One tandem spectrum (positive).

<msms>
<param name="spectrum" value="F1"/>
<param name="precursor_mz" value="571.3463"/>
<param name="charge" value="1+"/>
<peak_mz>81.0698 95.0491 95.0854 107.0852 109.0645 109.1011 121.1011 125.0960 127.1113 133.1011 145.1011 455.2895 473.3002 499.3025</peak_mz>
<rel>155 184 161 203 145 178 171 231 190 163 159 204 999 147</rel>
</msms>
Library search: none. No formula scored well. Low-mass fragments fit 145.1011 C11H13+, 133.1011 C10H13+, 127.1113 C8H15O+, 125.0960 C8H13O+, 121.1011 C9H13+, 109.1011 C8H13+, 109.0645 C7H9O+, 107.0852 C8H11+, 95.0854 C7H11+, 95.0491 C6H7O+, 81.0698 C6H9+. It comes off at 11.0 min.

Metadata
Species: Homo sapiens
Method: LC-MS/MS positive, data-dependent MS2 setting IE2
Material: meconium
Data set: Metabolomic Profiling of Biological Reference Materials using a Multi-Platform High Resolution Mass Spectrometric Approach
